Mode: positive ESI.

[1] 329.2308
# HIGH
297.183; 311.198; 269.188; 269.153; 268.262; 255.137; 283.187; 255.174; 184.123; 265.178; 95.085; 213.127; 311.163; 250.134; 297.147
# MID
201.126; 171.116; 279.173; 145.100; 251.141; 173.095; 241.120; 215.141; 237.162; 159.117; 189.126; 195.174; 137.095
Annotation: Best ion formula, uncertain: C18H33O5+. The call may need more than this one scan. RT 9.5 min.

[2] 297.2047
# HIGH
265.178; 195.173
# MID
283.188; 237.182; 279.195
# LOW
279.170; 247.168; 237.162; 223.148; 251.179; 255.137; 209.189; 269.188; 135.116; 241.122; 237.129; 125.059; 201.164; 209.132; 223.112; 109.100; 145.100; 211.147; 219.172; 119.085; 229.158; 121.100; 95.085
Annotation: Best ion formula, uncertain: C17H29O4+. RT 9.5 min.
Annotated peaks: 95.085: C7H11+; 109.100: C8H13+ (loss of C9H16O4); 119.085: C9H11+ (loss of C8H18O4); 121.100: C9H13+ (loss of C8H16O4); 125.059: C7H9O2+ (loss of C10H20O2); 135.116: C10H15+ (loss of C7H14O4); 145.100: C11H13+ (loss of C6H16O4); 195.173: C13H23O+ (loss of C4H6O3); 209.189: C14H25O+ (loss of C3H4O3); 211.147: C16H19+ (loss of CH10O4); 219.172: C15H23O+ (loss of C2H6O3); 229.158: C16H21O+ (loss of CH8O3); 237.182: C15H25O2+ (loss of C2H4O2); 247.168: C16H23O2+ (loss of CH6O2); 265.178: C16H25O3+ (loss of CH4O); 283.188: C16H27O4+ (loss of CH2)

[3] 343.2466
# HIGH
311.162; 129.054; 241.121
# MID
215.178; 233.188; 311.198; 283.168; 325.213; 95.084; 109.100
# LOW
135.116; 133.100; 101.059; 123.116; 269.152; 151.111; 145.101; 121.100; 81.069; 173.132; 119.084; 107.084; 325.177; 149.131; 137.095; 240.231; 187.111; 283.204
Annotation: Best ion formula, uncertain: C19H35O5+. The call may need more than this one scan. RT 9.6 min.

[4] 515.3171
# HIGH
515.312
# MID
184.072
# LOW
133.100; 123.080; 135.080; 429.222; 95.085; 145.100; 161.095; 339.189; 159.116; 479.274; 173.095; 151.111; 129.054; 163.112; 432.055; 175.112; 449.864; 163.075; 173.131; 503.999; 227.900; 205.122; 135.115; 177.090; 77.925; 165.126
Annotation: Low-mass fragments fit 173.131 C13H17+, 165.126 C11H17O+, 145.100 C11H13+, 135.115 C10H15+, 135.080 C9H11O+, 133.100 C10H13+, 129.054 C6H9O3+, 123.080 C8H11O+, 95.085 C7H11+. No confident formula. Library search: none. RT 9.8 min.

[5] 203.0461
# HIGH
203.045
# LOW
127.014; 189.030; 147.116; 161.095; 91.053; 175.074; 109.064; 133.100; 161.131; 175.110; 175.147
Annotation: Best ion formula, uncertain: C8H12O4P+. RT 10.1 min.
Structure candidates for C8H11O4P [M+H]+, most likely first: dimethyl phenyl phosphate, COP(=O)(OC)Oc1ccccc1: 0.47; none of these: 0.53
Annotated peaks: 91.053: C7H7+ (loss of CH5O4P); 109.064: C7H9O+ (loss of CH3O3P); 127.014: C2H8O4P+ (loss of C6H4); 189.030: C7H10O4P+ (loss of CH2); 203.045: C8H12O4P+ precursor

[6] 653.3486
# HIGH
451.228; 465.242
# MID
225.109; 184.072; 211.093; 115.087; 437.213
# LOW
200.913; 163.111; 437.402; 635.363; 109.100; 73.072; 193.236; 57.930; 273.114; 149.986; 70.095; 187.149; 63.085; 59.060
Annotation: Likely formula C32H54O12 ([M+Na]+, ion C32H54NaO12+). A better scan would help confirm this. RT 10.1 min.
Annotated peaks: 109.100: C8H13+; 163.111: C11H15O+; 184.072: C9H12O4+•; 211.093: C9H16NaO4+; 225.109: C10H18NaO4+; 437.213: C23H33O8+; 451.228: C22H36NaO8+; 465.242: C23H38NaO8+ (loss of C9H16O4)

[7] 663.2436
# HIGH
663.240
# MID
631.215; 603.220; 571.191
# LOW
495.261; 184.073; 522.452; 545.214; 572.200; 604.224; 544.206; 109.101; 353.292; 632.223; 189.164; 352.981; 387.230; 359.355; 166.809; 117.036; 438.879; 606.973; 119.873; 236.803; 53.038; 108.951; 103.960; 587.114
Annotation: Likely formula C37H34N4O8 ([M+H]+, ion C37H35N4O8+). A better scan would help confirm this. RT 10.5 min.
Annotated peaks: 53.038: C4H5+; 109.101: C8H13+; 184.073: C10H8N4+•; 571.191: C31H29N3O8+•; 572.200: C31H30N3O8+ (loss of C6H5N); 603.220: C35H31N4O6+ (loss of C2H4O2); 631.215: C36H31N4O7+ (loss of CH4O); 663.240: C37H35N4O8+ precursor

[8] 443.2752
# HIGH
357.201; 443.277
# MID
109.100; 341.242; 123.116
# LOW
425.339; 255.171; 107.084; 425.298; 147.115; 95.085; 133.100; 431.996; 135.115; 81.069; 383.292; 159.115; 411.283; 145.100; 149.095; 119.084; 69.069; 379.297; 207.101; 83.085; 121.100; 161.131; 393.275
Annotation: Likely formula C25H40O5 ([M+Na]+, ion C25H40NaO5+). Likely class: Prenol lipids. RT 10.6 min.
Annotated peaks: 69.069: C5H9+; 81.069: C6H9+; 83.085: C6H11+; 95.085: C7H11+; 107.084: C8H11+; 109.100: C8H13+; 119.084: C9H11+; 121.100: C9H13+; 123.116: C9H15+; 133.100: C10H13+; 135.115: C10H15+; 145.100: C11H13+; 147.115: C11H15+; 149.095: C10H13O+; 159.115: C12H15+; 161.131: C12H17+; 207.101: C12H15O3+; 255.171: C16H24NaO+ (loss of C9H16O4); 341.242: C21H34NaO2+ (loss of C4H6O3); 357.201: C20H30NaO4+ (loss of C5H10O); 443.277: C25H40NaO5+ precursor

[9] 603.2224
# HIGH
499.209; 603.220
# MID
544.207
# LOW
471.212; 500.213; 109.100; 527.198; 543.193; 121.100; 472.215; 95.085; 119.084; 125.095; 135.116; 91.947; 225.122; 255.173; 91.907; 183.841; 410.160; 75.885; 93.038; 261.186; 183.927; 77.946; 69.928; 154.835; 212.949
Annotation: Formula candidates: C30H34F3N4O4S+ (score 0.33, explains 74%). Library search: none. RT 10.9 min.

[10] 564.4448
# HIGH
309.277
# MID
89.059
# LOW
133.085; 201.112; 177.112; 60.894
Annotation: Likely CCCCCCCCC=CCCCCCCCC(=O)OCCOCCOCCOCCOCCOCCO or a close isomer (C30H58O8, [M+NH4]+). Likely class: Fatty Acyls. RT 10.9 min.
Structure candidates for C30H58O8 [M+NH4]+, most likely first: CCCCCCCCC=CCCCCCCCC(=O)OCCOCCOCCOCCOCCOCCO: 0.71; none of these: 0.29
Annotated peaks: 309.277: C20H37O2+

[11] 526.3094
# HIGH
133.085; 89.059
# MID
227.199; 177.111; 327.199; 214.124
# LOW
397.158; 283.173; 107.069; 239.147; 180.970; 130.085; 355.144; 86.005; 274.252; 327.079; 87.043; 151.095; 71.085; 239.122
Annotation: Low-mass fragments fit 133.085 C6H13O3+, 107.069 C4H11O3+, 89.059 C4H9O2+. Often a marker: 133.085 (polyethylene glycol unit), 89.059 (polyethylene glycol unit); isomers are possible. No confident formula. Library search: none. RT 11.0 min.

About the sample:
Source given for the study: environmental samples
Mass spectrometer: LTQ Orbitrap Elite
Study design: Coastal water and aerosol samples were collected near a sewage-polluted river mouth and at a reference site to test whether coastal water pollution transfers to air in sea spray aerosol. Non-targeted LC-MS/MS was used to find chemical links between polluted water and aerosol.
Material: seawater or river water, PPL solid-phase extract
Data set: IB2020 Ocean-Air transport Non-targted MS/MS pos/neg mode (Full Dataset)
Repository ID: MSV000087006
